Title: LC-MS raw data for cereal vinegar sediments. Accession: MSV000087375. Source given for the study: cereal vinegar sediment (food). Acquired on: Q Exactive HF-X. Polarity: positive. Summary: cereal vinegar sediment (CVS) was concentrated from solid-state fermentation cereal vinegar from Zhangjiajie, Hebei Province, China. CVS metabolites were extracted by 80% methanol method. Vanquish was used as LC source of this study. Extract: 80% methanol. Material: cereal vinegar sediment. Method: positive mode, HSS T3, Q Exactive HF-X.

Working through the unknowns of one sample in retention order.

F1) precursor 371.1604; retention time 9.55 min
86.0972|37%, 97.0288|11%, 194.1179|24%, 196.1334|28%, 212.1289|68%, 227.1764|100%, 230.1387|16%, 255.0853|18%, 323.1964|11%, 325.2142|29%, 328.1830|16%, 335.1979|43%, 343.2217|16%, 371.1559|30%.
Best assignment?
Ion formula probably C20H23N2O5+. This scan alone may not settle the call.

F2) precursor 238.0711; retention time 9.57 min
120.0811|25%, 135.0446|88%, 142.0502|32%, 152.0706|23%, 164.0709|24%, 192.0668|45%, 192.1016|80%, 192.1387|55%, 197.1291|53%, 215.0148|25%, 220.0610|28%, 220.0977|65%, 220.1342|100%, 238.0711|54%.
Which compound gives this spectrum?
C11H12NO5+; most likely C11H11NO5 as [M+H]+. No structure assigned.

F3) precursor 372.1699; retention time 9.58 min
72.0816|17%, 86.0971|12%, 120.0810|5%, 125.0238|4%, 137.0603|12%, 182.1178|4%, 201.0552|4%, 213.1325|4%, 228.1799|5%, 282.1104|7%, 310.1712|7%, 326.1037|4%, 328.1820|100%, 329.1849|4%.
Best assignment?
Precursor loses CO2 to 328.1820. Fragments with one fitting formula: 120.0810 C8H10N+, 86.0971 C5H12N+, 72.0816 C4H10N+. No confident formula. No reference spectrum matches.

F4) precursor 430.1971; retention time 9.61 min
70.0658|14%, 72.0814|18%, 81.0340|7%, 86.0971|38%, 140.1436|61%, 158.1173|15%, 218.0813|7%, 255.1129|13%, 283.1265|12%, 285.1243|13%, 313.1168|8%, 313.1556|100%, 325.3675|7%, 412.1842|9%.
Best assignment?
Fragments with one fitting formula: 140.1436 C9H18N+, 86.0971 C5H12N+, 81.0340 C5H5O+, 72.0814 C4H10N+, 70.0658 C4H8N+. Commonly read as 86.0971 (leucine or isoleucine immonium), though other structures fit. No confident formula. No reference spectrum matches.

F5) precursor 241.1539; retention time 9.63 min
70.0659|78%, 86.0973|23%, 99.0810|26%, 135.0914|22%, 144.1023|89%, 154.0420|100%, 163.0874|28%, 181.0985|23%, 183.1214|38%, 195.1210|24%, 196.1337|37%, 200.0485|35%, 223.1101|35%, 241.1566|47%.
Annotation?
C12H21N2O3+; most likely C12H20N2O3 as [M+H]+. No structure assigned. Confidence 0.85.
Assigned peaks: m/z 70.0659 C4H8N+; m/z 86.0973 C5H12N+; m/z 99.0810 C6H11O+; m/z 135.0914 C8H11N2+; m/z 144.1023 C7H14NO2+ loss of C5H7NO; m/z 163.0874 C9H11N2O+ loss of C3H10O2; m/z 181.0985 C9H13N2O2+ loss of C3H8O; m/z 196.1337 C11H18NO2+ loss of CH3NO; m/z 241.1566 C12H21N2O3+ precursor

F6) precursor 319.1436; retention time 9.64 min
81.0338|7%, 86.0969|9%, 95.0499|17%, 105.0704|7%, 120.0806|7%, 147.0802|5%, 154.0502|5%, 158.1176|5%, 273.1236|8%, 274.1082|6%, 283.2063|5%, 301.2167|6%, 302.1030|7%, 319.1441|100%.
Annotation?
Fragments with one fitting formula: 154.0502 C7H8NO3+, 105.0704 C8H9+, 95.0499 C6H7O+, 86.0969 C5H12N+, 81.0338 C5H5O+. Commonly read as 86.0969 (leucine or isoleucine immonium), though other structures fit. No confident formula. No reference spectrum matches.

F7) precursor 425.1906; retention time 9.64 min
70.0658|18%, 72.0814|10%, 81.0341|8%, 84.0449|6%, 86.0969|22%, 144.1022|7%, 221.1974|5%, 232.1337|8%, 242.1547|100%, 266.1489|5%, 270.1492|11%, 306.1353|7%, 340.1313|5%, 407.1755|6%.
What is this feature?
Fragments with one fitting formula: 144.1022 C7H14NO2+, 86.0969 C5H12N+, 84.0449 C4H6NO+, 81.0341 C5H5O+, 72.0814 C4H10N+, 70.0658 C4H8N+. Commonly read as 86.0969 (leucine or isoleucine immonium), 70.0658 (proline immonium), though other structures fit. Candidate ion formulas, none certain: C20H29N2O8+ 0.13. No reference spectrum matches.

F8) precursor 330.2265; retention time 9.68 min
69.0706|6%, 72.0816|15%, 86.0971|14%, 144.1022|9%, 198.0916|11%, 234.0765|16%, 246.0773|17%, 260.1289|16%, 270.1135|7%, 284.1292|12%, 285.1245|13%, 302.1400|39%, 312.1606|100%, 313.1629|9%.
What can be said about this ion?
Fragments with one fitting formula: 144.1022 C7H14NO2+, 86.0971 C5H12N+, 72.0816 C4H10N+, 69.0706 C5H9+. No confident formula. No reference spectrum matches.

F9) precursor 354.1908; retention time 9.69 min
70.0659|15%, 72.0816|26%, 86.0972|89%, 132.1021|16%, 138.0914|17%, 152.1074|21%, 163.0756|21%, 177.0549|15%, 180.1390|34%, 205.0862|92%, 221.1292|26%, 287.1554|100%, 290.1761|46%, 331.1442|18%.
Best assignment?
C18H28NO6+; most likely C18H27NO6 as [M+H]+. No structure assigned. Confidence 0.96.
Assigned peaks: m/z 70.0659 C4H8N+; m/z 72.0816 C4H10N+; m/z 86.0972 C5H12N+; m/z 132.1021 C6H14NO2+; m/z 138.0914 C8H12NO+; m/z 152.1074 C9H14NO+; m/z 163.0756 C10H11O2+; m/z 177.0549 C10H9O3+; m/z 180.1390 C11H18NO+; m/z 205.0862 C12H13O3+; m/z 290.1761 C17H24NO3+ loss of CH2O2 + H2O

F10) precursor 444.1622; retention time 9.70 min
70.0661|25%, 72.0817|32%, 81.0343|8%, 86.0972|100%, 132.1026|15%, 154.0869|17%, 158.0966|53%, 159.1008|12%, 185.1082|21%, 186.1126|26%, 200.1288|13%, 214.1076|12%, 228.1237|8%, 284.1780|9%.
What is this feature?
Fragments with one fitting formula: 158.0966 C11H12N+, 154.0869 C8H12NO2+, 132.1026 C6H14NO2+, 86.0972 C5H12N+, 81.0343 C5H5O+, 72.0817 C4H10N+. Commonly read as 86.0972 (leucine or isoleucine immonium), though other structures fit. No confident formula. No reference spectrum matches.

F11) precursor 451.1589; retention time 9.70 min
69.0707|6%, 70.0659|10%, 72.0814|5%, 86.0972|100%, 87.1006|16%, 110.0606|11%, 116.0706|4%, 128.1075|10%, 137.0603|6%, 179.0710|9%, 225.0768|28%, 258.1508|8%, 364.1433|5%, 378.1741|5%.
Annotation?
Fragments with one fitting formula: 128.1075 C7H14NO+, 110.0606 C6H8NO+, 86.0972 C5H12N+, 70.0659 C4H8N+, 69.0707 C5H9+. Commonly read as 86.0972 (leucine or isoleucine immonium), though other structures fit. No confident formula. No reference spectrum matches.

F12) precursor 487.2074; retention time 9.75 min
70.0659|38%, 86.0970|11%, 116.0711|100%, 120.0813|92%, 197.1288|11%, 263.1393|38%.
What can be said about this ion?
Candidate ion formulas, none certain: C25H31N2O8+ 0.77. If right, neutral C25H30N2O8, [M+H]+. Assuming C25H31N2O8+: peaks explained: 263.1393 C14H19N2O3+, 197.1288 C10H17N2O2+, 120.0813 C8H10N+, 116.0711 C5H10NO2+, 86.0970 C5H12N+, 70.0659 C4H8N+. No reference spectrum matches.

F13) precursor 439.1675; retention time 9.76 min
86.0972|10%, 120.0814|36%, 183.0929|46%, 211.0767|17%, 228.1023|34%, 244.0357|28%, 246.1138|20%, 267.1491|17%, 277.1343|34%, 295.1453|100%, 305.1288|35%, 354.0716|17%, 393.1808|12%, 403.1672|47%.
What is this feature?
Reads as calcium adduct ion (CaC15H33N3O7S+). Confidence 0.52.

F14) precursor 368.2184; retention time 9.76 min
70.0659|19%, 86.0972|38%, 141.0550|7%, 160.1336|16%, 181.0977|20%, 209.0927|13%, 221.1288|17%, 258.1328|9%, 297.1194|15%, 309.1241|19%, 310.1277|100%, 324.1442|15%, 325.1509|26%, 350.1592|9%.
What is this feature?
Fragments with one fitting formula: 160.1336 C8H18NO2+, 141.0550 C7H9O3+, 86.0972 C5H12N+, 70.0659 C4H8N+. Commonly read as 86.0972 (leucine or isoleucine immonium), 70.0659 (proline immonium), though other structures fit. No confident formula. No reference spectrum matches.

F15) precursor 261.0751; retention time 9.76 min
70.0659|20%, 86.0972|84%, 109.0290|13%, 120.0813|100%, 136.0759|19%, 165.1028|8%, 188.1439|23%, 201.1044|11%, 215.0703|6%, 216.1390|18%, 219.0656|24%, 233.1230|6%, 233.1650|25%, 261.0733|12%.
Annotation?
Precursor loses C2H2O to 219.0656. Fragments with one fitting formula: 109.0290 C6H5O2+, 86.0972 C5H12N+, 70.0659 C4H8N+. Commonly read as 86.0972 (leucine or isoleucine immonium), 70.0659 (proline immonium), though other structures fit. No confident formula. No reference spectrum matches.

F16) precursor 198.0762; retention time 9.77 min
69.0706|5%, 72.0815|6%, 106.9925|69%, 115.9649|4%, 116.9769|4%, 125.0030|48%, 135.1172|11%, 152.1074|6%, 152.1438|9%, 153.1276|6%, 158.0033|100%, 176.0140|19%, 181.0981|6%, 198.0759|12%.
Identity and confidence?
Fragments with one fitting formula: 72.0815 C4H10N+, 69.0706 C5H9+. No confident formula. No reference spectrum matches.

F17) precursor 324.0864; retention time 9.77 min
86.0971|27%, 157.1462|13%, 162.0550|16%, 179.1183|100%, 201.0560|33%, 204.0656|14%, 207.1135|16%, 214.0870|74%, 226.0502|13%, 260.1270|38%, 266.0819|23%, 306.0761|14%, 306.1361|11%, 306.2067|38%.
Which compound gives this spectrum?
Fragments with one fitting formula: 86.0971 C5H12N+. Commonly read as 86.0971 (leucine or isoleucine immonium), though other structures fit. No confident formula. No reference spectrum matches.

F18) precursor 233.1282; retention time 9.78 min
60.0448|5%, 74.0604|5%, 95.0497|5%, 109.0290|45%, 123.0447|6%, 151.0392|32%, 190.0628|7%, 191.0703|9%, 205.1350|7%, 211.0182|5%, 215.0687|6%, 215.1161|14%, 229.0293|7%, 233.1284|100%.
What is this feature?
Composition C13H17N2O2+; not identified further.

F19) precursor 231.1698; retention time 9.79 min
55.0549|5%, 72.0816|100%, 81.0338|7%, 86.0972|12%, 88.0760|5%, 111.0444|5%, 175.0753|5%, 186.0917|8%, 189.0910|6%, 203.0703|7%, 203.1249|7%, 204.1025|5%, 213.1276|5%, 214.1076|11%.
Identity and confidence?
C11H23N2O3+; most likely C11H22N2O3 as [M+H]+. No structure assigned. Likely class: Carboxylic acids and derivatives. Confidence 0.85.
Candidates for C11H22N2O3 [M+H]+, with the chance of each: Valylleucine, CC(C)CC(NC(=O)C(N)C(C)C)C(=O)O, p=0.13; ValylIsoleucine, CCC(C)C(NC(=O)C(N)C(C)C)C(=O)O, p=0.03; other, p=0.84
Assigned peaks: m/z 55.0549 C4H7+; m/z 72.0816 C4H10N+; m/z 81.0338 C5H5O+; m/z 86.0972 C5H12N+; m/z 88.0760 C4H10NO+; m/z 111.0444 C6H7O2+

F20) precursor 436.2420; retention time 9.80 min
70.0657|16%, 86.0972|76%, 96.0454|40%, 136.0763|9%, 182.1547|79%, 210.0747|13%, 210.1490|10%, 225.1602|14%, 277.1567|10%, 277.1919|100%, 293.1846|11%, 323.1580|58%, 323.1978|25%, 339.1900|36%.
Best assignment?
Fragments with one fitting formula: 136.0763 C8H10NO+, 96.0454 C5H6NO+, 86.0972 C5H12N+, 70.0657 C4H8N+. Commonly read as 86.0972 (leucine or isoleucine immonium), 70.0657 (proline immonium), though other structures fit. No confident formula. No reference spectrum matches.

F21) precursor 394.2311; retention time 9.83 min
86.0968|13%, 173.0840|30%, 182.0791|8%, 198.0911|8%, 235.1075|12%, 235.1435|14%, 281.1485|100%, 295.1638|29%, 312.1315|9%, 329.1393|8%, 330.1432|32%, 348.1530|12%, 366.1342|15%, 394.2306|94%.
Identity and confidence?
Fragments with one fitting formula: 86.0968 C5H12N+. No confident formula. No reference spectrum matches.

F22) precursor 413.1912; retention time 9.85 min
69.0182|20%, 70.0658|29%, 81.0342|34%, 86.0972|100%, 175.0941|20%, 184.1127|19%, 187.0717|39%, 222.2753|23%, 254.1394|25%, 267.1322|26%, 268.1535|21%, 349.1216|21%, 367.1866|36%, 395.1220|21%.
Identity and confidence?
Precursor loses CH2O2 to 367.1866. Fragments with one fitting formula: 86.0972 C5H12N+, 81.0342 C5H5O+, 70.0658 C4H8N+. Commonly read as 86.0972 (leucine or isoleucine immonium), 70.0658 (proline immonium), though other structures fit. No confident formula. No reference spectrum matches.

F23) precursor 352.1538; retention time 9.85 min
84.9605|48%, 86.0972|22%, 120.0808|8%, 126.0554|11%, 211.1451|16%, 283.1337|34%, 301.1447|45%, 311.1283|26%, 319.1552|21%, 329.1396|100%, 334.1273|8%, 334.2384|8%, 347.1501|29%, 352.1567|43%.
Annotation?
Fragments with one fitting formula: 126.0554 C6H8NO2+, 120.0808 C8H10N+, 86.0972 C5H12N+. Commonly read as 86.0972 (leucine or isoleucine immonium), though other structures fit. No confident formula. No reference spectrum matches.

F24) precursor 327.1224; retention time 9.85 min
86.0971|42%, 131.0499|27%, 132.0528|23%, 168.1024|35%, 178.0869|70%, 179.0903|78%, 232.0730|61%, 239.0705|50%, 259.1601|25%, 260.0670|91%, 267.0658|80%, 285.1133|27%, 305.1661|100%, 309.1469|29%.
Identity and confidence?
Precursor loses C2H2O to 285.1133. Fragments with one fitting formula: 86.0971 C5H12N+. Commonly read as 86.0971 (leucine or isoleucine immonium), though other structures fit. No confident formula. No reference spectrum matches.

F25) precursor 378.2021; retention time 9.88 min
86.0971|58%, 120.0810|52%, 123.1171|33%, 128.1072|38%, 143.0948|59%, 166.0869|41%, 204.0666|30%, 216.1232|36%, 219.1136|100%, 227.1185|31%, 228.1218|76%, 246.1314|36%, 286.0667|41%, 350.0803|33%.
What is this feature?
Ion formula probably C19H28N3O5+. Another ion of the same compound would help confirm this. Confidence 0.73.
Assigned peaks: m/z 86.0971 C5H12N+; m/z 120.0810 C8H10N+; m/z 123.1171 C9H15+; m/z 128.1072 C7H14NO+; m/z 166.0869 C9H12NO2+; m/z 204.0666 C11H10NO3+; m/z 216.1232 C10H18NO4+; m/z 219.1136 C12H15N2O2+; m/z 227.1185 C14H15N2O+

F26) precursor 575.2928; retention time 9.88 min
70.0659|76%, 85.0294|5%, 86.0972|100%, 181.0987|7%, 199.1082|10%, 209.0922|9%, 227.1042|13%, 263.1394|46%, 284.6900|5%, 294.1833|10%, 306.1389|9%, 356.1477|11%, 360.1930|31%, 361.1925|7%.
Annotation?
Fragments with one fitting formula: 86.0972 C5H12N+, 70.0659 C4H8N+. Commonly read as 86.0972 (leucine or isoleucine immonium), 70.0659 (proline immonium), though other structures fit. No confident formula. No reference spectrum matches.

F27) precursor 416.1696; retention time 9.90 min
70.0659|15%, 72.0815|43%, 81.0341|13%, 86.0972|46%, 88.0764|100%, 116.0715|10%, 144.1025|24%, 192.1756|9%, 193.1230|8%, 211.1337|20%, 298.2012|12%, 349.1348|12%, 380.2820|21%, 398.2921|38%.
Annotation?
Candidate ion formulas, none certain: C22H26NO7+ 0.69. Assuming C22H26NO7+: peaks explained: 211.1337 C12H19O3+, 193.1230 C12H17O2+, 144.1025 C7H14NO2+, 116.0715 C5H10NO2+, 88.0764 C4H10NO+, 86.0972 C5H12N+, 81.0341 C5H5O+, 72.0815 C4H10N+, 70.0659 C4H8N+. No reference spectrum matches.

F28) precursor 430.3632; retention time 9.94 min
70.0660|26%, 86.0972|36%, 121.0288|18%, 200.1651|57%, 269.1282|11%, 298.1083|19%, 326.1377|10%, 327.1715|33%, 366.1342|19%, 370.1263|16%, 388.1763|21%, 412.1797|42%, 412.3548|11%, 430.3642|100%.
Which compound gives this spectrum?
Precursor loses H2O to 412.3548. Fragments with one fitting formula: 86.0972 C5H12N+, 70.0660 C4H8N+. Commonly read as 86.0972 (leucine or isoleucine immonium), 70.0660 (proline immonium), though other structures fit. No confident formula. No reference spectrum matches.

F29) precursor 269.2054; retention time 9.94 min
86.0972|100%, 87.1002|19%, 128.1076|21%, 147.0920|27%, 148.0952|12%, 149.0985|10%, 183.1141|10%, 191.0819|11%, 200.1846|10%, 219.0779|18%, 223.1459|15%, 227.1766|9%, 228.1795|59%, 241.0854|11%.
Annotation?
Fragments with one fitting formula: 86.0972 C5H12N+. Commonly read as 86.0972 (leucine or isoleucine immonium), though other structures fit. Candidate ion formulas, none certain: C15H29N2S+ 0.10. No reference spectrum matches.
